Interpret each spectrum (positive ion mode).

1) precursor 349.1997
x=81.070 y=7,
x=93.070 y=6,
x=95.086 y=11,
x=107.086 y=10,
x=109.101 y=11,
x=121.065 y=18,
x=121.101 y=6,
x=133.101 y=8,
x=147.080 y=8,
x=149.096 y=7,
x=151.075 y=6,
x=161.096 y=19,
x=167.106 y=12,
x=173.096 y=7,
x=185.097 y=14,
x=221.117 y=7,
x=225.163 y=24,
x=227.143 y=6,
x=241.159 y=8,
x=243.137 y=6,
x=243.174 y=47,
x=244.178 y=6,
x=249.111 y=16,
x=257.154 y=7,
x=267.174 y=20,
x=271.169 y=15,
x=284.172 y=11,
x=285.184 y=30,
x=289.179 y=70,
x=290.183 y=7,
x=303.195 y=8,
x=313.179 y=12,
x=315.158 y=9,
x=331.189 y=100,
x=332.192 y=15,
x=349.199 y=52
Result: C20H29O5+; most likely C20H28O5 as [M+H]+. No structure assigned. RT 476 s.
Assigned peaks: 81.070 C6H9+; 93.070 C7H9+; 95.086 C7H11+; 107.086 C8H11+; 109.101 C8H13+; 121.065 C8H9O+; 121.101 C9H13+; 133.101 C10H13+; 147.080 C10H11O+; 149.096 C10H13O+; 151.075 C9H11O2+; 161.096 C11H13O+; 167.106 C10H15O2+; 173.096 C12H13O+; 185.097 C13H13O+; 221.117 C13H17O3+; 225.163 C17H21+; 227.143 C16H19O+; 241.159 C17H21O+; 243.137 C16H19O2+; 243.174 C17H23O+; 257.154 C17H21O2+; 267.174 C19H23O+; 271.169 C18H23O2+; 285.184 C19H25O2+; 289.179 C18H25O3+; 303.195 C19H27O3+; 313.179 C20H25O3+; 315.158 C19H23O4+; 349.199 C20H29O5+ (precursor)

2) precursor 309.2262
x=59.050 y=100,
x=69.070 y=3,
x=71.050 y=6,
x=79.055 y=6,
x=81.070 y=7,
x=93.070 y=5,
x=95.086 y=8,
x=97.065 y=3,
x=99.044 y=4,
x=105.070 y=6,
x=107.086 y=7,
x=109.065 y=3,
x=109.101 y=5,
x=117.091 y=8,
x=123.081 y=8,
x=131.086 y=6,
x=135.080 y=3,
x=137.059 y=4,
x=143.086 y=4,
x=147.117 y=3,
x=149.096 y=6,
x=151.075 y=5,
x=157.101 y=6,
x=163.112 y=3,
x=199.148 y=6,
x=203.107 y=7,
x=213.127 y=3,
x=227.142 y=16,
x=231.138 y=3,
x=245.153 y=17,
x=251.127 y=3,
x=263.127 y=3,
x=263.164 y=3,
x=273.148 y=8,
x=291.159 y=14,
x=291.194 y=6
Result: C15H33O6+; most likely C15H32O6 as [M+H]+. No structure assigned. RT 473 s.
Assigned peaks: 59.050 C3H7O+; 71.050 C4H7O+; 79.055 C6H7+; 81.070 C6H9+; 93.070 C7H9+; 95.086 C7H11+; 105.070 C8H9+; 107.086 C8H11+; 109.101 C8H13+; 117.091 C6H13O2+; 123.081 C8H11O+; 131.086 C10H11+; 149.096 C10H13O+; 151.075 C9H11O2+; 157.101 C12H13+
Chance of each structure for C15H32O6 [M+H]+: PPG (5), CC(O)COC(C)COC(C)COC(C)COC(C)CO: 0.30; 2-[2-(2-hydroxypropoxy)propoxy]-7-methyloctane-1,5,7-triol, CC(O)COC(C)COC(CO)CCC(O)CC(C)(C)O: 0.08; CC(O)COC(C)COCC(C)OCC(C)OCC(C)O: 0.05; other: 0.57

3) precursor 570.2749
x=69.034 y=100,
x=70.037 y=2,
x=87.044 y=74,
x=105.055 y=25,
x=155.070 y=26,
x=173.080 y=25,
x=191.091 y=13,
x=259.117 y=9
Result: [2M+NH4]+ of C12H20O7, probably Triethyl citrate, CCOC(=O)CC(O)(CC(=O)OCC)C(=O)OCC. This ion alone may not settle the call. RT 475 s.
Assigned peaks: 69.034 C4H5O+; 87.044 C4H7O2+ (*CC(=O)OCC); 105.055 C4H9O3+; 155.070 C8H11O3+; 173.080 C8H13O4+; 191.091 C8H15O5+ (*C(O)(CC(=O)OCC)C(=O)OCC); 259.117 C12H19O6+ (*C(CC(=O)OCC)(CC(=O)OCC)C(=O)OCC)

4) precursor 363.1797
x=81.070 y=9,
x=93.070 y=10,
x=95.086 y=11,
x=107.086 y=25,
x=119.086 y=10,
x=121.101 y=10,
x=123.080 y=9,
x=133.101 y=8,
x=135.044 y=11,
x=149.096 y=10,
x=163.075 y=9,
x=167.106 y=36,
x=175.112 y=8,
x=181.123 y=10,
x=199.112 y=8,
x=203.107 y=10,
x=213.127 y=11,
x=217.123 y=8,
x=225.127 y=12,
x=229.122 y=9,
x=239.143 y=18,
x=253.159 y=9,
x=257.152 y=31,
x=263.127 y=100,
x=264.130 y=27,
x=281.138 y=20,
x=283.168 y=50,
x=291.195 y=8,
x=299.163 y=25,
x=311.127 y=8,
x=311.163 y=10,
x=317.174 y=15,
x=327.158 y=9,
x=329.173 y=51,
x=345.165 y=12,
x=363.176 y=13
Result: C20H27O6+; most likely C20H26O6 as [M+H]+. No structure assigned. RT 478 s.
Assigned peaks: 81.070 C6H9+; 93.070 C7H9+; 95.086 C7H11+; 107.086 C8H11+; 119.086 C9H11+; 121.101 C9H13+; 123.080 C8H11O+; 133.101 C10H13+; 135.044 C8H7O2+; 149.096 C10H13O+; 163.075 C10H11O2+; 167.106 C10H15O2+; 175.112 C12H15O+; 181.123 C11H17O2+; 199.112 C14H15O+; 203.107 C13H15O2+; 213.127 C15H17O+; 217.123 C14H17O2+; 225.127 C16H17O+; 229.122 C15H17O2+; 239.143 C17H19O+; 253.159 C18H21O+; 257.152 C17H21O2+; 281.138 C15H21O5+; 283.168 C19H23O2+; 291.195 C18H27O3+; 299.163 C19H23O3+; 311.127 C19H19O4+; 317.174 C19H25O4+; 327.158 C20H23O4+; 363.176 C20H27O6+ (precursor)

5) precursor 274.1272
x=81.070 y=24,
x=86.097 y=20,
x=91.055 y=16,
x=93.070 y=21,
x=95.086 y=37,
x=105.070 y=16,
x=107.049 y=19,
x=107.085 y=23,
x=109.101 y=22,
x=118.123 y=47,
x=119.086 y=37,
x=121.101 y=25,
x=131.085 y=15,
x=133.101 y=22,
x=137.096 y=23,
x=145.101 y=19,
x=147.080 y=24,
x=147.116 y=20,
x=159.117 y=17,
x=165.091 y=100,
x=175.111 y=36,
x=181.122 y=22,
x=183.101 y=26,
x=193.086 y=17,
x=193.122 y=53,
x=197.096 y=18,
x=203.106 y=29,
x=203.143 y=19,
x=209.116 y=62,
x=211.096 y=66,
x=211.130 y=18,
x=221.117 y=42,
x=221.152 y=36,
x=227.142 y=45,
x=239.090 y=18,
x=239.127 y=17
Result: Best ion formula, uncertain: C12H20NO6+. A better scan would help confirm this. RT 480 s.
Assigned peaks: 81.070 C6H9+; 91.055 C7H7+; 93.070 C7H9+; 95.086 C7H11+; 105.070 C8H9+; 107.049 C7H7O+; 107.085 C8H11+; 109.101 C8H13+; 119.086 C9H11+; 121.101 C9H13+; 131.085 C10H11+; 133.101 C10H13+; 137.096 C9H13O+; 145.101 C11H13+; 147.080 C10H11O+; 147.116 C11H15+; 165.091 C10H13O2+; 181.122 C11H17O2+; 183.101 C10H15O3+; 193.086 C11H13O3+; 211.096 C11H15O4+

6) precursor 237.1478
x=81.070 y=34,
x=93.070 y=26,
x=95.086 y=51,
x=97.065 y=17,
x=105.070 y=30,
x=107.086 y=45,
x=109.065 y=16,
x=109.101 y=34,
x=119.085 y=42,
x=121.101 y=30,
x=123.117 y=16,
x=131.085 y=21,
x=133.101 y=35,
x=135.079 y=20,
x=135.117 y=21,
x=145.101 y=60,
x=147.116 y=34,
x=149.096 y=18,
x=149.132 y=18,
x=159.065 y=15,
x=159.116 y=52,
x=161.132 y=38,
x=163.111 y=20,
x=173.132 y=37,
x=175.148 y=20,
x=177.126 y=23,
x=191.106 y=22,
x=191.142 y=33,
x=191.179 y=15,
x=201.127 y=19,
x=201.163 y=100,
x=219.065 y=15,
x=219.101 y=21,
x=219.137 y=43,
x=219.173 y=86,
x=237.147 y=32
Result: Ion formula C14H21O3+; adduct and structure open. RT 477 s.
Assigned peaks: 81.070 C6H9+; 93.070 C7H9+; 95.086 C7H11+; 97.065 C6H9O+; 105.070 C8H9+; 107.086 C8H11+; 109.065 C7H9O+; 109.101 C8H13+; 119.085 C9H11+; 121.101 C9H13+; 123.117 C9H15+; 131.085 C10H11+; 133.101 C10H13+; 135.117 C10H15+; 145.101 C11H13+; 147.116 C11H15+; 149.096 C10H13O+; 149.132 C11H17+; 159.116 C12H15+; 161.132 C12H17+; 173.132 C13H17+; 175.148 C13H19+; 191.106 C12H15O2+; 191.142 C13H19O+; 201.127 C14H17O+; 219.137 C14H19O2+; 237.147 C14H21O3+ (precursor)

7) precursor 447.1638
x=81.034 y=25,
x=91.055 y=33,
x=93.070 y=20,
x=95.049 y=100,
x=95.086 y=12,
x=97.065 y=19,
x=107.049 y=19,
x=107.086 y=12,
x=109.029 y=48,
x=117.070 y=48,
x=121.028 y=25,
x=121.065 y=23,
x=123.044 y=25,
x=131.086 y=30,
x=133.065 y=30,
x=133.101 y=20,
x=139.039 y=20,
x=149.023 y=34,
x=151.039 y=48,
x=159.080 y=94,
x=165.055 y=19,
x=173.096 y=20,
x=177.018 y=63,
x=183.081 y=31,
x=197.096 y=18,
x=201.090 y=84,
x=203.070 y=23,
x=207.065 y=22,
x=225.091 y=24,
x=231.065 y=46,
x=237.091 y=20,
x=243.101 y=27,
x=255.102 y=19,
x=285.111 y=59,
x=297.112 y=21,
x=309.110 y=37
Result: C23H27O9+; most likely C23H26O9 as [M+H]+. No structure assigned. RT 479 s.
Assigned peaks: 81.034 C5H5O+; 91.055 C7H7+; 93.070 C7H9+; 95.049 C6H7O+; 95.086 C7H11+; 97.065 C6H9O+; 107.049 C7H7O+; 107.086 C8H11+; 109.029 C6H5O2+; 117.070 C9H9+; 121.028 C7H5O2+; 121.065 C8H9O+; 123.044 C7H7O2+; 131.086 C10H11+; 133.065 C9H9O+; 133.101 C10H13+; 139.039 C7H7O3+; 149.023 C8H5O3+; 151.039 C8H7O3+; 159.080 C11H11O+; 165.055 C9H9O3+; 173.096 C12H13O+; 177.018 C9H5O4+; 183.081 C13H11O+; 197.096 C14H13O+; 201.090 C13H13O2+; 203.070 C12H11O3+; 207.065 C11H11O4+; 225.091 C15H13O2+; 231.065 C13H11O4+; 237.091 C16H13O2+; 243.101 C15H15O3+; 255.102 C16H15O3+; 285.111 C17H17O4+; 297.112 C18H17O4+

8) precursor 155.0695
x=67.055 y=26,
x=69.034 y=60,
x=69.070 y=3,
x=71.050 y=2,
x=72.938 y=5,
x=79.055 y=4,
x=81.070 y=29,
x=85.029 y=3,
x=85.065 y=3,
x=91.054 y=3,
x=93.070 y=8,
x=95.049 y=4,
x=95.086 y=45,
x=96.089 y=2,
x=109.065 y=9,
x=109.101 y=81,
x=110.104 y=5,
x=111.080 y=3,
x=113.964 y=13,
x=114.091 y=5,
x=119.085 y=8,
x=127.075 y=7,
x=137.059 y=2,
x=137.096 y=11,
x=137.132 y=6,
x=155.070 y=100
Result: C8H11O3+; most likely C8H10O3 as [M+H]+. No structure assigned. RT 475 s.
Assigned peaks: 67.055 C5H7+; 69.034 C4H5O+; 79.055 C6H7+; 81.070 C6H9+; 85.065 C5H9O+; 91.054 C7H7+; 93.070 C7H9+; 95.049 C6H7O+; 109.065 C7H9O+; 127.075 C7H11O2+; 155.070 C8H11O3+ (precursor)

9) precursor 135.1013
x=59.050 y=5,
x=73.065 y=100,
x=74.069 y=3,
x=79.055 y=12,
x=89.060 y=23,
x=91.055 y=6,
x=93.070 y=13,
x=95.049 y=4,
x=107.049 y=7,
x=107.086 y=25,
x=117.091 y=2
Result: [M+H]+ of C6H14O3, probably 2-(2-Ethoxyethoxy)ethanol, CCOCCOCCO. Class: Organooxygen compounds. RT 474 s.
Assigned peaks: 59.050 C3H7O+; 73.065 C4H9O+ (*CCOCC); 89.060 C4H9O2+
Chance of each structure for C6H14O3 [M+H]+: 2-(2-Ethoxyethoxy)ethanol, CCOCCOCCO: 0.78; other: 0.22

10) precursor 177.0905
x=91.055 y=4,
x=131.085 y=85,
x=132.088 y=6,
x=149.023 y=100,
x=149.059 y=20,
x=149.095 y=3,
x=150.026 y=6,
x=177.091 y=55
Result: Ion formula C11H13O2+; adduct and structure open. RT 476 s.
Assigned peaks: 131.085 C10H11+; 149.059 C9H9O2+; 177.091 C11H13O2+ (precursor)

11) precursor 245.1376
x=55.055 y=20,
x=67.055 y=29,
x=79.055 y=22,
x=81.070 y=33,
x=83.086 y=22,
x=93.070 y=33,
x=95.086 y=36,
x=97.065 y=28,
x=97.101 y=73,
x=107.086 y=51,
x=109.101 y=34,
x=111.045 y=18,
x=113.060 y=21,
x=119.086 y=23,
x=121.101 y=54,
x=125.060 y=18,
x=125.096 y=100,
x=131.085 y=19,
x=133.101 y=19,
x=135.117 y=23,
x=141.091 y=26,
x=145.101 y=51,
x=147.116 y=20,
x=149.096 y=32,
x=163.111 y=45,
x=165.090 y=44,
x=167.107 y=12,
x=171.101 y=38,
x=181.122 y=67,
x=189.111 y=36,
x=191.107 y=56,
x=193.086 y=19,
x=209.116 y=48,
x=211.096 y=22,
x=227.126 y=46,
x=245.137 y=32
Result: Ion formula C12H21O5+; adduct and structure open. A better scan would help confirm this. RT 477 s.
Assigned peaks: 55.055 C4H7+; 67.055 C5H7+; 79.055 C6H7+; 81.070 C6H9+; 83.086 C6H11+; 93.070 C7H9+; 95.086 C7H11+; 97.065 C6H9O+; 97.101 C7H13+; 107.086 C8H11+; 109.101 C8H13+; 111.045 C6H7O2+; 113.060 C6H9O2+; 119.086 C9H11+; 121.101 C9H13+; 125.060 C7H9O2+; 125.096 C8H13O+; 131.085 C10H11+; 133.101 C10H13+; 135.117 C10H15+; 141.091 C8H13O2+; 145.101 C11H13+; 147.116 C11H15+; 149.096 C10H13O+; 163.111 C11H15O+; 165.090 C10H13O2+; 167.107 C10H15O2+; 171.101 C9H15O3+; 181.122 C11H17O2+; 191.107 C12H15O2+; 193.086 C11H13O3+; 211.096 C11H15O4+; 245.137 C12H21O5+ (precursor)
Chance of each structure for C12H20O5 [M+H]+: O=C(O)CCCCCCCC(=O)OCC1CO1 (in silico): 0.07; other: 0.93

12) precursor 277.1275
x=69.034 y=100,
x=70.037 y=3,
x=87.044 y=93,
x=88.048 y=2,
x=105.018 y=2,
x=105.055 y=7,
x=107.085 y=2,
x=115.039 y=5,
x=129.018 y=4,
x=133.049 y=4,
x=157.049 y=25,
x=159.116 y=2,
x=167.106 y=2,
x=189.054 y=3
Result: [M+H]+ of C12H20O7, probably 3R-[3R-(3R-Hydroxybutyryloxy)-butyryloxy)buteric acid, CC(O)CC(=O)OC(C)CC(=O)OC(C)CC(=O)O. RT 473 s.
Assigned peaks: 69.034 C4H5O+; 87.044 C4H7O2+; 105.055 C4H9O3+; 115.039 C5H7O3+; 129.018 C5H5O4+; 133.049 C5H9O4+ (*C(=O)OC(C)CC(=O)O); 157.049 C7H9O4+
Chance of each structure for C12H20O7 [M+H]+: 3R-[3R-(3R-Hydroxybutyryloxy)-butyryloxy)buteric acid, CC(O)CC(=O)OC(C)CC(=O)OC(C)CC(=O)O: 0.73; other: 0.27

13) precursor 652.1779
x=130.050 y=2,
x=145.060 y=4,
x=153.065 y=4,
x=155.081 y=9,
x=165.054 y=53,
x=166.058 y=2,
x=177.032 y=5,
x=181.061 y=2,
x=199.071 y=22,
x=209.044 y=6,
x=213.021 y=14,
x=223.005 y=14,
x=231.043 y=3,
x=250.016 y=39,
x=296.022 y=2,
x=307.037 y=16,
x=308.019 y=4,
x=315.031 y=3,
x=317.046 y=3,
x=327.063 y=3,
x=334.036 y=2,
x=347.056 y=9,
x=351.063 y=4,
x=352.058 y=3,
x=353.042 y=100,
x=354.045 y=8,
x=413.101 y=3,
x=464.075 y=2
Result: Best ion formula, uncertain: C28H34N3O13S+. RT 478 s.
Assigned peaks: 155.081 C7H11N2O2+; 165.054 C9H9O3+; 177.032 C5H9N2O3S+; 199.071 C8H11N2O4+; 209.044 C10H9O5+; 307.037 C13H11N2O5S+

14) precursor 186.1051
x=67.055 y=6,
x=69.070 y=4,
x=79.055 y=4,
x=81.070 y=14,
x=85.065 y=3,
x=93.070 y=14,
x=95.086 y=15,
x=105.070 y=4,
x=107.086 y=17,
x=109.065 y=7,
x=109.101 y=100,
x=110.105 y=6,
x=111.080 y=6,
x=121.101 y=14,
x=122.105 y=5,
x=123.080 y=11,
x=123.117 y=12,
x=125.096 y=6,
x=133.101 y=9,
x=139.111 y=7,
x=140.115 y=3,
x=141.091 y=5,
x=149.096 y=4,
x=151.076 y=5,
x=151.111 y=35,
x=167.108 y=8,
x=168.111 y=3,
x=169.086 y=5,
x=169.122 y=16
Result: Best ion formula, uncertain: C8H16N3S+. A better scan would help confirm this. RT 475 s.
Assigned peaks: 67.055 C5H7+; 79.055 C6H7+; 81.070 C6H9+; 93.070 C7H9+; 95.086 C7H11+; 151.111 C8H13N3+•

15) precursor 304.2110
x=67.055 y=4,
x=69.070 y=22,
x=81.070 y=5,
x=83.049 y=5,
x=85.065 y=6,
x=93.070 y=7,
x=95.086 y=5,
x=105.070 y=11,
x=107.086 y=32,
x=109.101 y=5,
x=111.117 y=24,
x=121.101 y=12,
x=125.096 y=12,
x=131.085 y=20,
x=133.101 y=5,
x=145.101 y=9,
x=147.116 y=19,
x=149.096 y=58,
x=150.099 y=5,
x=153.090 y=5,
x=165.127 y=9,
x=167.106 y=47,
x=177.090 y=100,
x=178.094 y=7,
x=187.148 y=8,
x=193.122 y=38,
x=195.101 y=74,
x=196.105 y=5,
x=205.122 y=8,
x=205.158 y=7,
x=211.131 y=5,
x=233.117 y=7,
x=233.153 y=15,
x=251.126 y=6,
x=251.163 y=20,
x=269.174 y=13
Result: C15H30NO5+; most likely C15H26O5 as [M+NH4]+. No structure assigned. RT 472 s.
Assigned peaks: 67.055 C5H7+; 69.070 C5H9+; 81.070 C6H9+; 83.049 C5H7O+; 85.065 C5H9O+; 93.070 C7H9+; 95.086 C7H11+; 105.070 C8H9+; 107.086 C8H11+; 109.101 C8H13+; 111.117 C8H15+; 121.101 C9H13+; 125.096 C8H13O+; 131.085 C10H11+; 133.101 C10H13+; 145.101 C11H13+; 147.116 C11H15+; 149.096 C10H13O+; 153.090 C9H13O2+; 165.127 C11H17O+; 167.106 C10H15O2+; 187.148 C14H19+; 193.122 C12H17O2+; 205.122 C13H17O2+; 233.153 C15H21O2+; 251.163 C15H23O3+; 269.174 C15H25O4+

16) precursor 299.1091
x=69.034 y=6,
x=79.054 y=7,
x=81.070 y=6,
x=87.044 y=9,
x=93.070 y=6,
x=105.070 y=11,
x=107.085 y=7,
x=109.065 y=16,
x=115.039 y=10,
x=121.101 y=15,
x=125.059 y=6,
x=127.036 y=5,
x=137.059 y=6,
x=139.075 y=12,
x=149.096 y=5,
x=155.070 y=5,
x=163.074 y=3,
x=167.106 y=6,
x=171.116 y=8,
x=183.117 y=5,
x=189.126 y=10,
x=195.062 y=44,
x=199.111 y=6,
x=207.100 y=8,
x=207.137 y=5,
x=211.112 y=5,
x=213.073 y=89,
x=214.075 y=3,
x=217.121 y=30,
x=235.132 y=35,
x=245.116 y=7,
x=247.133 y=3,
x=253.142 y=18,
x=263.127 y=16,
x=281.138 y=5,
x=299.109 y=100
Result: Best ion formula, uncertain: C12H20NaO7+. RT 478 s.
Assigned peaks: 69.034 C4H5O+; 79.054 C6H7+; 81.070 C6H9+; 87.044 C4H7O2+; 93.070 C7H9+; 105.070 C8H9+; 107.085 C8H11+; 109.065 C7H9O+; 115.039 C5H7O3+; 121.101 C9H13+; 125.059 C7H9O2+; 127.036 C4H8NaO3+; 137.059 C8H9O2+; 139.075 C8H11O2+; 149.096 C10H13O+; 155.070 C8H11O3+; 167.106 C10H15O2+; 195.062 C8H12NaO4+; 213.073 C8H14NaO5+; 299.109 C12H20NaO7+ (precursor)

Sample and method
Listed for the study as a whole: Bacteria, Fungi
Acquired on: Q Exactive Plus
Study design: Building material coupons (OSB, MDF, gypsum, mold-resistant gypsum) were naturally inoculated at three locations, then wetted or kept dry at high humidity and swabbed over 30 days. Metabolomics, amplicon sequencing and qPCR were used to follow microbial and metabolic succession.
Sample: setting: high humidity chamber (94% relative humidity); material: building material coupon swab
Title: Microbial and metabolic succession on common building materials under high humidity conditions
